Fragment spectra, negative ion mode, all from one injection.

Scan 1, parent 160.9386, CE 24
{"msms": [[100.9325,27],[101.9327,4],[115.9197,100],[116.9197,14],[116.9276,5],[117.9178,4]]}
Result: Likely inorganic or metal-containing ion. The spectrum may be mixed. Observed at 10.2 min.

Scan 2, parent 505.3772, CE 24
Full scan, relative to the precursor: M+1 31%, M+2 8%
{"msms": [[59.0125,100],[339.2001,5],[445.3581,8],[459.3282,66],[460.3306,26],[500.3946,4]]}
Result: Tentative formulas, best first: C28H49N4O4- 0.09. Observed at 10.5 min.

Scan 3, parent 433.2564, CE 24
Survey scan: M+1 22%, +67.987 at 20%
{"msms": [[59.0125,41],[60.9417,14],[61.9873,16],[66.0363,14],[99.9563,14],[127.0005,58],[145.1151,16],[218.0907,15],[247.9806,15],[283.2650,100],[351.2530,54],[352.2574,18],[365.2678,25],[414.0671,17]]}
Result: No confident match or formula. Observed at 10.3 min.

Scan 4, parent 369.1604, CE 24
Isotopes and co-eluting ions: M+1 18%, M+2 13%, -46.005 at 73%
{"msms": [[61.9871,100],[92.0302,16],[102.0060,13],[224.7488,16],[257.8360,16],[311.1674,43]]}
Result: Tentative formulas, best first: C16H25N4O4S- 0.09. Observed at 10.6 min.

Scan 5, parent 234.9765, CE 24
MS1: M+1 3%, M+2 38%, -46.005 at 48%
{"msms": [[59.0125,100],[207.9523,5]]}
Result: Tentative formulas, best first: C6H4ClN2O6- 0.78. Observed at 10.2 min.

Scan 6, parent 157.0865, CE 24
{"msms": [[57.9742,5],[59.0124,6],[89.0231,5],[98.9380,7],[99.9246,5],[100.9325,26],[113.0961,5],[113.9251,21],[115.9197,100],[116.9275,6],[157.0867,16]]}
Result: Unassigned. The spectrum may be mixed. Observed at 10.0 min.

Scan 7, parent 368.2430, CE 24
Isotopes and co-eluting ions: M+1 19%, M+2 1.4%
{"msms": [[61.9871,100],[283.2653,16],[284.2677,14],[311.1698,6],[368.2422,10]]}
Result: Tentative formulas, best first: C20H34NO5- 0.59. Observed at 10.3 min.

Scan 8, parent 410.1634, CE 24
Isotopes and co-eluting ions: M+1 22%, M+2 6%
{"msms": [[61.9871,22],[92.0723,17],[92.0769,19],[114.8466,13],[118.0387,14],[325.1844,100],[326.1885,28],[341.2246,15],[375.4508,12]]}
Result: Tentative formulas, best first: C22H25N3O3P- 0.11. Observed at 10.4 min.

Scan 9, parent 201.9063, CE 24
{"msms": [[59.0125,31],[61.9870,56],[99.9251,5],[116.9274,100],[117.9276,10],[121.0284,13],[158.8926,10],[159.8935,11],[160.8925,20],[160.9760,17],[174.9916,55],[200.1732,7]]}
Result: Likely inorganic or metal-containing ion. The spectrum may be mixed. Observed at 10.4 min.

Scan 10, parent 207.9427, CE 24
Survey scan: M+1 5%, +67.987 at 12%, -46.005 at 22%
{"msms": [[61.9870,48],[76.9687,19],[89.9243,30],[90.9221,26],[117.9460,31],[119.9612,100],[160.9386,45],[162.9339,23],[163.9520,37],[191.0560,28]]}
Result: Likely inorganic or metal-containing ion. Observed at 10.2 min.

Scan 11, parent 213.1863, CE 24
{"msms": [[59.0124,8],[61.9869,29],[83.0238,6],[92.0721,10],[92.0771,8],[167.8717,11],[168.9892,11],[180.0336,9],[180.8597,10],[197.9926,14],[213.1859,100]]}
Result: No confident match or formula. The spectrum may be mixed. Observed at 10.5 min.

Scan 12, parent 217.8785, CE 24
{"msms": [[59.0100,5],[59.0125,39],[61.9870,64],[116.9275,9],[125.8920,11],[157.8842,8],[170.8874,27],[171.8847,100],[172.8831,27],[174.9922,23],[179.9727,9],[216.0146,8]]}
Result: Likely inorganic or metal-containing ion. Observed at 10.2 min.

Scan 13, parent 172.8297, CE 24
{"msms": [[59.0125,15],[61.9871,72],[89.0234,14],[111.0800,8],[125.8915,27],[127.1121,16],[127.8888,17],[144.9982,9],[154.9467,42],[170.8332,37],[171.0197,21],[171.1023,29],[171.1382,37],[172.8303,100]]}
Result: No confident match or formula. The spectrum may be mixed. Observed at 10.7 min.

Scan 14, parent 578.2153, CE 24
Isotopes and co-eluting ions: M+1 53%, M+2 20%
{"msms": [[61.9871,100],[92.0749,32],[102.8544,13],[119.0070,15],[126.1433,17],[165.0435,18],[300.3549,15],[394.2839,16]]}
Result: No annotation. Observed at 10.5 min.

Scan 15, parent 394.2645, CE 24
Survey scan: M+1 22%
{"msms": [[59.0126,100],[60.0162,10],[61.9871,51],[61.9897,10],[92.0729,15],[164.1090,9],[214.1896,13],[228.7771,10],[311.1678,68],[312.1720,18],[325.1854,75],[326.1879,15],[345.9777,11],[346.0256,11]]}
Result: Tentative formulas, best first: C19H40NO5S- 0.15. Observed at 10.5 min.

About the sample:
Source: Homo sapiens
Mass spectrometer: Thermo Q Exactive Orbitrap
Run details: material: cultured cells; strain: K562; genotype: IFITM3 overexpression; group: K562 Oe-IFITM3; chromatography: Reversed phase; ACQUITY UPLC HSS T3 (150 x 2.1mm,1.8um)
Dataset: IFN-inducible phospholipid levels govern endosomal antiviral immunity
